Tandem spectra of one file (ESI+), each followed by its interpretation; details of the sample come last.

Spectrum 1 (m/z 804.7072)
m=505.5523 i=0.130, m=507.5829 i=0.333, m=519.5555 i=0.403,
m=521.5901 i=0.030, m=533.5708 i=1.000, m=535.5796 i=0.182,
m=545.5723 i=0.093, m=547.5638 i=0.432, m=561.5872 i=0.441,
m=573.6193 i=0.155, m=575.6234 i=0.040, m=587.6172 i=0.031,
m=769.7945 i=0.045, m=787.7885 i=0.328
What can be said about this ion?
Tentative composition C50H94NO6+. Eluted at 26.6 min.

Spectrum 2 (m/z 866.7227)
m=285.2172 i=0.066, m=293.2276 i=0.039, m=311.2458 i=0.076,
m=519.5012 i=0.038, m=521.5289 i=1.000 [C35H69O2+], m=522.1981 i=0.051,
m=545.5416 i=0.038, m=593.6132 i=0.035, m=595.5429 i=0.193 [C41H71O2+],
m=597.5722 i=0.031, m=621.5794 i=0.108 [C40H77O4+], m=623.6251 i=0.036,
m=849.7717 i=0.304
Best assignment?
Tentative composition C55H96NO6+. Eluted at 26.6 min.

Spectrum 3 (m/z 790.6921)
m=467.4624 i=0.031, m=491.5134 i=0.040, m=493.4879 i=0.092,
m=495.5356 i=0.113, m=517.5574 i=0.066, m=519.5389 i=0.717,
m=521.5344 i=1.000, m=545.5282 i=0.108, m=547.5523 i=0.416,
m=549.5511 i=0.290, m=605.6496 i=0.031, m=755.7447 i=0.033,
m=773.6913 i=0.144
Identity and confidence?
The ion is C49H92NO6+. A better scan would help confirm this. Eluted at 26.7 min.

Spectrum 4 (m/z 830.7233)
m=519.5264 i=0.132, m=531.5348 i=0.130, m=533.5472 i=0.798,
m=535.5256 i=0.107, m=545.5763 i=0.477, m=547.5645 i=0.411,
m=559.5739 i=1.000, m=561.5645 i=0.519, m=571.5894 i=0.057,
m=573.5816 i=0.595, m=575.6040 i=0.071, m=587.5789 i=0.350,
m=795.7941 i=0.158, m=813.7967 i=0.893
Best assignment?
Tentative composition C52H96NO6+. Eluted at 26.7 min.

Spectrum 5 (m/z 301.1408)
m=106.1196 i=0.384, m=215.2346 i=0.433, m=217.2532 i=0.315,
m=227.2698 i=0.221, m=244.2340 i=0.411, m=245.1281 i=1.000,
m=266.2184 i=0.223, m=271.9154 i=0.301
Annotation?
Tentative composition C16H22NaO4+. A better scan would help confirm this. Some main peaks are unassigned, so the spectrum may be mixed. Eluted at 26.7 min.

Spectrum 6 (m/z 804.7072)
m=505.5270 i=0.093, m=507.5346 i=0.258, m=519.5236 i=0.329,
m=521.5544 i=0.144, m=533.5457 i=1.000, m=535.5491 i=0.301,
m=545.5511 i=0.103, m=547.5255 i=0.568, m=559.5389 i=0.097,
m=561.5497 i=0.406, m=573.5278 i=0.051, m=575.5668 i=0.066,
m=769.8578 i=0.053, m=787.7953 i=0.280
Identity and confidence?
Tentative composition C50H94NO6+. Eluted at 26.8 min.

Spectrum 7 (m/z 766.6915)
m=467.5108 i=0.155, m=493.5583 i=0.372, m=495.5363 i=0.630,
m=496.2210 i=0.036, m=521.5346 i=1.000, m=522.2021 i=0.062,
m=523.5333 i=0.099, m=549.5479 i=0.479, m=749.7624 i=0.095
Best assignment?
The ion is C47H92NO6+. Class: Glycerolipids. A better scan would help confirm this. Eluted at 26.8 min.

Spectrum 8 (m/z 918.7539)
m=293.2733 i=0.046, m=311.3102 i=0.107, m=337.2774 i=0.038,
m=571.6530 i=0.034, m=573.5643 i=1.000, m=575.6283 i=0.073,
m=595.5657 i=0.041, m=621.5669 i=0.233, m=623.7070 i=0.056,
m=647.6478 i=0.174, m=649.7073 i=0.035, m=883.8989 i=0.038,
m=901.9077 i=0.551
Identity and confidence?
Tentative composition C59H100NO6+. Eluted at 26.8 min.

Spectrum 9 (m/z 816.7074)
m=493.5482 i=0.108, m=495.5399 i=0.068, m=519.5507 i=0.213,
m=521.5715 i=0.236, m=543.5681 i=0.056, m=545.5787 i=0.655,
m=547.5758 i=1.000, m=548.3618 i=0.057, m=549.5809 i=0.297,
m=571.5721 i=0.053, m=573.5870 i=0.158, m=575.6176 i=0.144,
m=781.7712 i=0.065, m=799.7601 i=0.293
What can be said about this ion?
Tentative composition C51H94NO6+. Eluted at 26.8 min.

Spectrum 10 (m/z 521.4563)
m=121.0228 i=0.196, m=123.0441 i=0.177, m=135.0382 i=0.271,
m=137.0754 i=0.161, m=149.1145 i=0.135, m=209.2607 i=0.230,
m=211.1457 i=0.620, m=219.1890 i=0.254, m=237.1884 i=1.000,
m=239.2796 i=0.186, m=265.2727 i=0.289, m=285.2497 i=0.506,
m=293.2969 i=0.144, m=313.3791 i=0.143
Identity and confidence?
The ion is C33H61O4+. A better scan would help confirm this. Some main peaks are unassigned, so the spectrum may be mixed. Eluted at 26.8 min.

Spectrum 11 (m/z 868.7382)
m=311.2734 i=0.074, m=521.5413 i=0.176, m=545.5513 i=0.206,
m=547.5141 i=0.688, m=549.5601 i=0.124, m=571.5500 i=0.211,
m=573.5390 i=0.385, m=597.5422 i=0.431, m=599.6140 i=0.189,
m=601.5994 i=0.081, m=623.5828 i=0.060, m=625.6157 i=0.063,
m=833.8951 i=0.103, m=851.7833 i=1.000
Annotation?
Tentative composition C55H98NO6+. Eluted at 26.9 min.

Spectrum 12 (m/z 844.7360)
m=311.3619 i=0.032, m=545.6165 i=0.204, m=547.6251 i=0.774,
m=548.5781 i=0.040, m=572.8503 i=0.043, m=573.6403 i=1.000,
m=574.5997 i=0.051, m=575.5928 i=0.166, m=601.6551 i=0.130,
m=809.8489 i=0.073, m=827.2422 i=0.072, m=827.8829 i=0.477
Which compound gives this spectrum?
The ion is C53H98NO6+. A better scan would help confirm this. Eluted at 26.9 min.

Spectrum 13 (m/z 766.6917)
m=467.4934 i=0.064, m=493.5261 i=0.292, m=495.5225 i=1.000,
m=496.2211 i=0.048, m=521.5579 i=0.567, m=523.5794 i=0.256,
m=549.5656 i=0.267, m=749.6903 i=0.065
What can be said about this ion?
Tentative composition C47H92NO6+. A better scan would help confirm this. Eluted at 26.9 min.

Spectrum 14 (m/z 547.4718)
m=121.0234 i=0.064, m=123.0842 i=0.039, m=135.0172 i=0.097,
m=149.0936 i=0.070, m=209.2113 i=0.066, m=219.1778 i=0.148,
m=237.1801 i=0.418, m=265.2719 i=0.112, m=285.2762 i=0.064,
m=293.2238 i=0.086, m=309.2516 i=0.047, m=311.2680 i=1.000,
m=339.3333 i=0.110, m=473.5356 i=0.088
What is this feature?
The ion is C35H63O4+. A better scan would help confirm this. Some main peaks are unassigned, so the spectrum may be mixed. Eluted at 26.9 min.

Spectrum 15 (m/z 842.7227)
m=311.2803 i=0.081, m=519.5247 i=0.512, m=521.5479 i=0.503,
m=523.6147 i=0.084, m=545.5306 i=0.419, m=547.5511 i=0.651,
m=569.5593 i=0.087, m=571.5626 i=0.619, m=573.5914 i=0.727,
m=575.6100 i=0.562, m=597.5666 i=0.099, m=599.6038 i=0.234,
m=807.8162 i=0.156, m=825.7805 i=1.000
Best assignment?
Tentative composition C53H96NO6+. Eluted at 26.9 min.

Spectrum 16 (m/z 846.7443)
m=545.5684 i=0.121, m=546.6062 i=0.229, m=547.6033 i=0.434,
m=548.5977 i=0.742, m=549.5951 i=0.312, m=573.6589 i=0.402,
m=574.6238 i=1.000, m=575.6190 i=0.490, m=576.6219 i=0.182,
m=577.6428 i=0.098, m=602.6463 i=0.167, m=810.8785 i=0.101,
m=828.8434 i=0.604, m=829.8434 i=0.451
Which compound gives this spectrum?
Tentative composition C53H98NO6+. The selected precursor is its M+2 isotope peak. Eluted at 27.0 min.

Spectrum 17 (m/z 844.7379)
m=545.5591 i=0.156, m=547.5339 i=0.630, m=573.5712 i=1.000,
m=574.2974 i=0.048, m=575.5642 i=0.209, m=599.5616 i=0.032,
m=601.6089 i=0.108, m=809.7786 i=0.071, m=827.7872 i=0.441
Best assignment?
Tentative composition C53H98NO6+. A better scan would help confirm this. Eluted at 27.0 min.

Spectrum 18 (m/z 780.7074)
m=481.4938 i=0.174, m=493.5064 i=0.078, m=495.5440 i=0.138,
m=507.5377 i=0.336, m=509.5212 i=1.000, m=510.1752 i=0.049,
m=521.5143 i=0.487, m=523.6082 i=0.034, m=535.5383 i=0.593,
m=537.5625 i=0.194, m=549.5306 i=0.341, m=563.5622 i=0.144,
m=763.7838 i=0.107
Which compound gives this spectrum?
The ion is C48H94NO6+. A better scan would help confirm this. Eluted at 27.1 min.

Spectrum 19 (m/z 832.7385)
m=519.5281 i=0.033, m=533.5638 i=0.295 [C37H73O+], m=535.5774 i=0.393,
m=545.5548 i=0.044, m=547.5449 i=0.651 [C37H71O2+], m=548.1522 i=0.036,
m=561.5830 i=1.000, m=563.5920 i=0.104, m=573.5584 i=0.211,
m=575.6017 i=0.125, m=589.5933 i=0.151 [C40H77O2+], m=601.6162 i=0.071,
m=797.8309 i=0.046, m=815.8432 i=0.333
Best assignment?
Tentative composition C52H98NO6+. Class: Glycerolipids. Eluted at 27.1 min.

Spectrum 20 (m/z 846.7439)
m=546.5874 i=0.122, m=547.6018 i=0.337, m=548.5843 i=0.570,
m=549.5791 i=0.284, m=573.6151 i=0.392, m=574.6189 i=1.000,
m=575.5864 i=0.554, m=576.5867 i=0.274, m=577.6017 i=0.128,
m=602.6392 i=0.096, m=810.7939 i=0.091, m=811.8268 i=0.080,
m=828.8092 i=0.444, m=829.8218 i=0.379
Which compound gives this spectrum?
Tentative composition C53H98NO6+. The selected precursor is its M+2 isotope peak. Eluted at 27.1 min.

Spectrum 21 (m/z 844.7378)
m=311.3647 i=0.052, m=521.5291 i=0.325 [C35H69O2+], m=545.5649 i=0.207 [C38H73O+],
m=547.5584 i=0.662, m=549.5710 i=0.478, m=571.5706 i=0.114 [C39H73NO+•],
m=573.5956 i=1.000 [C40H77O+], m=575.5993 i=0.660, m=599.5758 i=0.076 [C41H75O2+],
m=601.6190 i=0.136, m=603.6290 i=0.046, m=809.7890 i=0.116,
m=827.8162 i=0.528
Best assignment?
Tentative composition C53H98NO6+. Class: Glycerolipids. Eluted at 27.2 min.

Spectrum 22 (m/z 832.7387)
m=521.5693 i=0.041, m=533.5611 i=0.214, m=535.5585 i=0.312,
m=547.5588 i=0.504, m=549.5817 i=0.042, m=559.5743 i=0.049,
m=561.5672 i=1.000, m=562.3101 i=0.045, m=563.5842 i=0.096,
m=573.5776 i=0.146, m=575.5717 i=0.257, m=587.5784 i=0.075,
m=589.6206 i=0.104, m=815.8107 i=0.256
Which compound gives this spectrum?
Tentative composition C52H98NO6+. Eluted at 27.2 min.

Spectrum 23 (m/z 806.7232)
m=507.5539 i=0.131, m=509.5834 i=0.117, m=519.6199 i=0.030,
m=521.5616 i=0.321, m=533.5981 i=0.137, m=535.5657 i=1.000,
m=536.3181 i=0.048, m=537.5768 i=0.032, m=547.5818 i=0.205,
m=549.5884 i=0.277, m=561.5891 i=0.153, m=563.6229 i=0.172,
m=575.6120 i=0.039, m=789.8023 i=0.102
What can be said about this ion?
The ion is C50H96NO6+. A better scan would help confirm this. Eluted at 27.2 min.

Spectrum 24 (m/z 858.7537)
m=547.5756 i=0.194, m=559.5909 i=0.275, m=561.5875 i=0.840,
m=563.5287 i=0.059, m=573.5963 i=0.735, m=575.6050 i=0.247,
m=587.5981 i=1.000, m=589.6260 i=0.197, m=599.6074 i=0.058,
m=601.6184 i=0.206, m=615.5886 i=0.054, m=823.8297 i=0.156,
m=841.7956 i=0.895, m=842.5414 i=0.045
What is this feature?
Tentative composition C54H100NO6+. Eluted at 27.3 min.

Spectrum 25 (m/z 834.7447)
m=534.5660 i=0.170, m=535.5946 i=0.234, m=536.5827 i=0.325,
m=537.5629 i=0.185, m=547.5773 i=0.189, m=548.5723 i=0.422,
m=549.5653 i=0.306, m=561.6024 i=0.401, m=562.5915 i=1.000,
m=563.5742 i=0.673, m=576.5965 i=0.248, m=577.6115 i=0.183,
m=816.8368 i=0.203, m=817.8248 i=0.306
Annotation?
Tentative composition C52H98NO6+. The selected precursor is its M+2 isotope peak. Eluted at 27.3 min.

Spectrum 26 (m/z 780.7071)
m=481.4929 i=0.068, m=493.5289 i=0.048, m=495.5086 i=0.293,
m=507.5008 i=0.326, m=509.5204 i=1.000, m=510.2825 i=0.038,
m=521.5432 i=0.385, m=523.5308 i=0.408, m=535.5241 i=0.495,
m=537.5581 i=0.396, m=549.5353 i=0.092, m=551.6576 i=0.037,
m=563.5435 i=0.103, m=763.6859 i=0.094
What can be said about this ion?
The ion is C48H94NO6+. A better scan would help confirm this. Eluted at 27.3 min.

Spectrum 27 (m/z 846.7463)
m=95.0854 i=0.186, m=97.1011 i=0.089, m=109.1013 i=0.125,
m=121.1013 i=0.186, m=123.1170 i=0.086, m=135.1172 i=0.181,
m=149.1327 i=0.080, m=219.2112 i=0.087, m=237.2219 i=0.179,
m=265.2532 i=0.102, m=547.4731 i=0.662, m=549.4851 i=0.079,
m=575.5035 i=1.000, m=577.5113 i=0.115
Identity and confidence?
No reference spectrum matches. Formula: undetermined. Low-mass fragments fit 149.1327 C11H17+, 135.1172 C10H15+, 123.1170 C9H15+, 121.1013 C9H13+, 109.1013 C8H13+, 97.1011 C7H13+, 95.0854 C7H11+. Eluted at 27.3 min.

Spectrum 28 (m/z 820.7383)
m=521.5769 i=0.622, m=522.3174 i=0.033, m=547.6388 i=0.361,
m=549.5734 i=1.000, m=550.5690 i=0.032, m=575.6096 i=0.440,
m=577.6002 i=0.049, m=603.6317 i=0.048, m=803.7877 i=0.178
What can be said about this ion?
The ion is C51H98NO6+. A better scan would help confirm this. Eluted at 27.3 min.

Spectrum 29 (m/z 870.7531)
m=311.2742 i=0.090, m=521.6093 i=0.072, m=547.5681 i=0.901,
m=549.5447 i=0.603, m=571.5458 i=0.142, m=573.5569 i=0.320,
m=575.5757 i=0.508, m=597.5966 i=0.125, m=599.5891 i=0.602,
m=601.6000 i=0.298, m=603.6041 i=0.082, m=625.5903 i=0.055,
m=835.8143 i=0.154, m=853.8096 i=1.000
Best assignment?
Tentative composition C55H100NO6+. Eluted at 27.4 min.

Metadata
Organism: Homo sapiens
MS platform: LTQ Orbitrap Velos
Sample: material: cultured cells (lipid extract); dose: 30 uM; method: positive ion mode lipidomics, LC-MS/MS; time: 72 h; strain: Huh7 cell line
Study: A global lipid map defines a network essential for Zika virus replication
